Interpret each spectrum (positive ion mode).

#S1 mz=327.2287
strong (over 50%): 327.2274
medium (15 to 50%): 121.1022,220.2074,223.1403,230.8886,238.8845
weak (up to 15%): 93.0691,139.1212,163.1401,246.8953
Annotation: Best ion formula, uncertain: C20H32NaO2+. A better scan would help confirm this. Much of the strong signal is not assigned to this ion. RT 12.2 min.

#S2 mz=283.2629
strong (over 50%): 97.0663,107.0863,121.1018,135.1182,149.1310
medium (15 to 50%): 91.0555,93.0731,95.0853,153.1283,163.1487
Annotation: Composition C18H35O2+; not identified further. A better scan would help confirm this. (p = 0.92). RT 12.6 min.
Ranked candidates for C18H34O2 [M+H]+: CC(CCCC(C)(C)O)C1CCC2C(O)CCCC12C, p=0.06 | 2-methylpropyl tetradec-7-enoate, CCCCCCC=CCCCCCC(=O)OCC(C)C, p=0.03 | none of these, p=0.91
Peak formulas, by exact mass: 91.0555 C7H7+ | 95.0853 C7H11+ | 97.0663 C6H9O+ | 107.0863 C8H11+ | 121.1018 C9H13+ | 135.1182 C10H15+ | 149.1310 C11H17+ | 153.1283 C10H17O+

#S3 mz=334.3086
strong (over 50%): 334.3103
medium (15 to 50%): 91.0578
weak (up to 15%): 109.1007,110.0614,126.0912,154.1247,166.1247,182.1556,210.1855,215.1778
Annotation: Best ion formula, uncertain: C22H40NO+. A better scan would help confirm this. RT 12.6 min.

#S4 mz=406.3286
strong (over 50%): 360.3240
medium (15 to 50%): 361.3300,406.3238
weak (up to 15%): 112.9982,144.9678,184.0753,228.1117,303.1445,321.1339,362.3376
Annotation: Tentative formulas, best first: C25H44NO3+ (40% of fragment height). The first would be C25H43NO3 as [M+H]+. Assuming C25H44NO3+: peaks explained: 362.3376 C24H44NO+, 360.3240 C24H42NO+. Precursor loses CO2 to 362.3376, CH2O2 to 360.3240. RT 12.6 min.

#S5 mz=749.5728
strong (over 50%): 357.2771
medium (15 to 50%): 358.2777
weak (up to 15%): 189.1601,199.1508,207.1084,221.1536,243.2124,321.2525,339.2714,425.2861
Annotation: Best ion formula, uncertain: C48H77O6+. (p = 0.56). RT 12.8 min.
Peak formulas, by exact mass: 221.1536 C14H21O2+ | 243.2124 C18H27+ | 339.2714 C24H35O+ | 357.2771 C24H37O2+ | 425.2861 C24H41O6+

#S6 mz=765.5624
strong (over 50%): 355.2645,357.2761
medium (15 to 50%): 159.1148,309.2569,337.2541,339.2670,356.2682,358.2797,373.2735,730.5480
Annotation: Best ion formula, uncertain: C48H77O7+. A better scan would help confirm this. (p = 0.81). RT 12.8 min.
Ranked candidates for C48H76O7 [M+H]+: CC(CCC(=O)OC1CCC2(C)C(C1)CC(O)C1C2CCC2(C)C(C(C)CCC(=O)O)CCC12)C1CCC2C3C(=O)CC4CC(O)CCC4(C)C3CCC12C, p=0.28 | none of these, p=0.72
Peak formulas, by exact mass: 309.2569 C23H33+ | 337.2541 C24H33O+ | 339.2670 C24H35O+ | 355.2645 C24H35O2+ | 357.2761 C24H37O2+ | 373.2735 C24H37O3+

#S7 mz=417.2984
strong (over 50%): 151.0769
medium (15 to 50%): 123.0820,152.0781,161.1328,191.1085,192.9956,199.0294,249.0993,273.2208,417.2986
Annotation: Best ion formula, uncertain: C26H41O4+. Much of the strong signal is not assigned to this ion. RT 12.8 min.

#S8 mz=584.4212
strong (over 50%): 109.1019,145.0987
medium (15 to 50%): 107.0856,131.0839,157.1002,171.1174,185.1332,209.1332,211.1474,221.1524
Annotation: Fragments with one fitting formula: 109.1019 C8H13+. RT 12.8 min.

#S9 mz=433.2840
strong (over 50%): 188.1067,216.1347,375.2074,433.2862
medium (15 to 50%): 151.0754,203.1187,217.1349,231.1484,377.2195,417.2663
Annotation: Best ion formula, uncertain: C28H37N2O2+. (p = 0.76). RT 12.9 min.
Peak formulas, by exact mass: 151.0754 C9H11O2+ | 188.1067 C12H14NO+ | 203.1187 C12H15N2O+ | 217.1349 C13H17N2O+ | 231.1484 C14H19N2O+ | 375.2074 C24H27N2O2+ (C4H10 lost) | 377.2195 C24H29N2O2+ (C4H8 lost) | 433.2862 precursor

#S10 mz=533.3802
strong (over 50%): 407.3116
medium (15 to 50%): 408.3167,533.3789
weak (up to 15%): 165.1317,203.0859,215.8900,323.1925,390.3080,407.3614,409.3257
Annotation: Tentative formulas, best first: C27H53N2O8+ (63% of fragment height). RT 13.1 min.

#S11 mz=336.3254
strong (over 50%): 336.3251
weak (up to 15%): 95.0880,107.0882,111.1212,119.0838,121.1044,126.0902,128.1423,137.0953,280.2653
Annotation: Composition C22H42NO+; not identified further. A better scan would help confirm this. RT 13.2 min.

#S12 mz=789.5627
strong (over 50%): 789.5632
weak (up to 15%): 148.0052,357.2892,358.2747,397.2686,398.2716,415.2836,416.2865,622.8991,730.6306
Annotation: Best ion formula, uncertain: C48H78NaO7+. A better scan would help confirm this. RT 13.3 min.

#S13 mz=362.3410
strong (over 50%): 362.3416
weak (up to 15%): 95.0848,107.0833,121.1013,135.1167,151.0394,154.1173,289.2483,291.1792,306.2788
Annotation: Best ion formula, uncertain: C24H44NO+. RT 13.3 min.

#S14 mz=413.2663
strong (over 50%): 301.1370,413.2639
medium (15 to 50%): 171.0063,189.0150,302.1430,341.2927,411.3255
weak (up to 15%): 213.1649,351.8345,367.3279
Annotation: Composition C24H38NaO4+; not identified further. RT 13.4 min.

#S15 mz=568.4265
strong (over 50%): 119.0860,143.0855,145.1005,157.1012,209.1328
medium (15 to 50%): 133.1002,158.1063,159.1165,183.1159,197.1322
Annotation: Tentative formulas, best first: C32H58NO7+ (95% of fragment height). RT 13.5 min.

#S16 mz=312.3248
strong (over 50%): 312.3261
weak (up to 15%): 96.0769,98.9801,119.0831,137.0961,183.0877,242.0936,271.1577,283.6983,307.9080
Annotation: Best ion formula, uncertain: C20H42NO+. A better scan would help confirm this. RT 13.6 min.

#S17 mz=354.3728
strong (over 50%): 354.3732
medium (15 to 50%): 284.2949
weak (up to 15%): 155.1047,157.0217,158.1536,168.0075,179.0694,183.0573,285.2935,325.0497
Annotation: Composition C23H48NO+; not identified further. A better scan would help confirm this. RT 13.9 min.

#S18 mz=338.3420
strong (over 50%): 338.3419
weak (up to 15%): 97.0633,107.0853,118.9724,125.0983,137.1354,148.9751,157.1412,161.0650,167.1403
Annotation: Best ion formula, uncertain: C22H44NO+. A better scan would help confirm this. RT 14.0 min.

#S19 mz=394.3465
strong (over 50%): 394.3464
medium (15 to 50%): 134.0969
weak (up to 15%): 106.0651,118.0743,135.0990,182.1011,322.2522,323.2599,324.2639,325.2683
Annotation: [M+H]+ of C28H43N; a weak lead is DODPA, CC(C)(C)CC(C)(C)c1ccc(Nc2ccc(C(C)(C)CC(C)(C)C)cc2)cc1 or something close to it. A better scan would help confirm this. (p = 0.55). RT 14.1 min.
Ranked candidates for C28H43N [M+H]+: DODPA, CC(C)(C)CC(C)(C)c1ccc(Nc2ccc(C(C)(C)CC(C)(C)C)cc2)cc1, p=0.42 | CCC(C)CC(C)(C)c1ccc(Nc2ccc(C(C)(C)CC(C)(C)C)cc2)cc1, p=0.04 | none of these, p=0.54
Peak formulas, by exact mass: 106.0651 C7H8N+ | 134.0969 C9H12N+ | 322.2522 C23H32N+ (C5H12 lost) | 394.3464 precursor

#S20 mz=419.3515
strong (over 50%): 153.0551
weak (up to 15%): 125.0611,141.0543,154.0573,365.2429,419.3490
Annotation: Likely formula C27H46O3 ([M+H]+, ion C27H47O3+). A better scan would help confirm this. (p = 0.71). RT 14.2 min.
Peak formulas, by exact mass: 125.0611 C7H9O2+ | 141.0543 C7H9O3+ | 153.0551 C8H9O3+ | 419.3490 precursor

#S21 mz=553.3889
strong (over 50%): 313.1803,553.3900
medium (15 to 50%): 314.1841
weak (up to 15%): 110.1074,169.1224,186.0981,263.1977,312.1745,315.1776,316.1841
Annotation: Best ion formula, uncertain: C35H53O5+. A better scan would help confirm this. (p = 0.77). RT 14.4 min.
Ranked candidates for C35H52O5 [M+H]+: 8-Hydroxyhyperforin 8,1-hemiacetal, CC(C)=CCCC1(C)C(CC=C(C)C)CC2(CC=C(C)C)C(=O)C3(CC=C(C)C)OC2(O)C1(C(=O)C(C)C)C3=O, p=0.10 | none of these, p=0.90
Peak formulas, by exact mass: 169.1224 C10H17O2+ | 263.1977 C17H27O2+ | 313.1803 C20H25O3+ | 553.3900 precursor

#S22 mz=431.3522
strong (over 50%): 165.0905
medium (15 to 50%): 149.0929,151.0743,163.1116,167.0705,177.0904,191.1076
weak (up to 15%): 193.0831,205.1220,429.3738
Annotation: Best ion formula, uncertain: C28H47O3+. A better scan would help confirm this. (p = 0.75). RT 14.4 min.
Peak formulas, by exact mass: 151.0743 C9H11O2+ | 163.1116 C11H15O+ | 165.0905 C10H13O2+ | 167.0705 C9H11O3+ | 177.0904 C11H13O2+ | 191.1076 C12H15O2+ | 205.1220 C13H17O2+

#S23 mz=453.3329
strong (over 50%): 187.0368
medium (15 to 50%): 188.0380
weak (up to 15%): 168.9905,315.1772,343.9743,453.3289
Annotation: Best ion formula, uncertain: C28H46NaO3+. (p = 0.58). RT 14.4 min.
Ranked candidates for C28H46O3 [M+Na]+: Cc1c(O)cc2c(c1C=O)OC(C)(CCCC(C)CCCC(C)CCCC(C)C)CC2, p=0.11 | Cc1cc(O)c(C=O)c2c1OC(C)(CCCC(C)CCCC(C)CCCC(C)C)CC2, p=0.10 | CC(=O)c1c(O)ccc2c1OC(C)(CCCC(C)CCCC(C)CCCC(C)C)CC2, p=0.06 | CC(=O)c1cc2c(cc1O)OC(C)(CCCC(C)CCCC(C)CCCC(C)C)CC2, p=0.04 | none of these, p=0.69

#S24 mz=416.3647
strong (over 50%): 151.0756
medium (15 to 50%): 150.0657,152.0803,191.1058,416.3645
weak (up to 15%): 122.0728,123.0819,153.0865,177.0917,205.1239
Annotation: Tentative formulas, best first: C26H46N3O+ (70% of fragment height). RT 14.6 min.

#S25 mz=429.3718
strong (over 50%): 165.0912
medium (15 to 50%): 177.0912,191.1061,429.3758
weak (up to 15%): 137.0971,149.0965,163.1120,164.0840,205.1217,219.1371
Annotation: Best ion formula, uncertain: C29H49O2+. Class: Prenol lipids. (p = 0.82). RT 14.9 min.
Ranked candidates for C29H48O2 [M+H]+: C=C(C)CCCC(C)CCCC(C)CCCC1(C)CCc2c(C)c(O)c(C)c(C)c2O1, p=0.30 | Cc1c(C)c2c(c(C)c1O)CCC(C)(CCCC(C)CCCC(C)CCC1CC1C)O2, p=0.09 | none of these, p=0.61
Peak formulas, by exact mass: 137.0971 C9H13O+ | 149.0965 C10H13O+ | 163.1120 C11H15O+ | 165.0912 C10H13O2+ | 177.0912 C11H13O2+ | 191.1061 C12H15O2+ | 205.1217 C13H17O2+ | 219.1371 C14H19O2+ | 429.3758 precursor

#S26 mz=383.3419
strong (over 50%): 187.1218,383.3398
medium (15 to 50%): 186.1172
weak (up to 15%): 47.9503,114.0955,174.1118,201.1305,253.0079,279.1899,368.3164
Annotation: Best ion formula, uncertain: C26H43N2+. (p = 0.52). RT 15.2 min.
Peak formulas, by exact mass: 187.1218 C12H15N2+ | 383.3398 precursor

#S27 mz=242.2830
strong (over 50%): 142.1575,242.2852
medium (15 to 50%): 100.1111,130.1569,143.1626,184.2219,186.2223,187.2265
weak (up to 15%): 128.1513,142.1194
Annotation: [M]+ of C16H36N; best candidate, uncertain: Tetrabutylammonium, CCCC[N+](CCCC)(CCCC)CCCC. RT 16.1 min.

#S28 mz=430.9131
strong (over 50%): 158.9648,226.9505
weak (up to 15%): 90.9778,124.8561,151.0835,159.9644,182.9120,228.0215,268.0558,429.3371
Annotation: Reads as salt cluster ion (C6O6F9Na4+). (p = 0.89). RT 16.2 min.

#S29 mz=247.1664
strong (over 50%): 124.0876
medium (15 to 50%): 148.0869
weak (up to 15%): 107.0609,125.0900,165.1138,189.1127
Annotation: Best ion formula, uncertain: C12H19N6+. (p = 0.74). RT 16.2 min.
Peak formulas, by exact mass: 107.0609 C6H7N2+ | 124.0876 C6H10N3+ | 148.0869 C8H10N3+ (C4H9N3 lost) | 165.1138 C8H13N4+ (C4H6N2 lost) | 189.1127 C10H13N4+ (C2H6N2 lost)

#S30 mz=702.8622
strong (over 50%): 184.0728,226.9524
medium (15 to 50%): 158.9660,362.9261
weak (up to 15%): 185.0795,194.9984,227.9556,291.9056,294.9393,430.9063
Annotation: Reads as salt cluster ion (C7H14O21P2Na9+). A better scan would help confirm this. (p = 0.71). RT 16.2 min.

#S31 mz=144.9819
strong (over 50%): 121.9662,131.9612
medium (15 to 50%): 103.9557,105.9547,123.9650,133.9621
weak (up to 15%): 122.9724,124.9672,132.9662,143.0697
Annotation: Reads as inorganic or metal-containing ion. (p = 0.80). RT 16.2 min.

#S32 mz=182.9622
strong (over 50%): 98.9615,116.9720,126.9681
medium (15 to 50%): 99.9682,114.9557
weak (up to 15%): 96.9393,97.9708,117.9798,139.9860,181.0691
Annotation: Reads as inorganic or metal-containing ion. (p = 0.80). RT 16.3 min.

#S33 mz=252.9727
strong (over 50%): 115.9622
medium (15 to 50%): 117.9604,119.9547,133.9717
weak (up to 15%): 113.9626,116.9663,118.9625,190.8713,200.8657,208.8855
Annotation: Reads as inorganic or metal-containing ion. (p = 0.80). RT 16.4 min.

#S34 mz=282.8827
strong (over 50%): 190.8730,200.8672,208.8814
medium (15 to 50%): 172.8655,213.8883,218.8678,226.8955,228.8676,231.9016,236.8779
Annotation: Reads as inorganic or metal-containing ion. (p = 0.80). RT 16.5 min.

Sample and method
Organism or sample type: Homo sapiens
Instrument: maXis
Study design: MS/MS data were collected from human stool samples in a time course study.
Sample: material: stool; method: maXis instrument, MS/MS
Data set: Human Stool Study from Human Stool
Tags: Human, Time Course, Stool
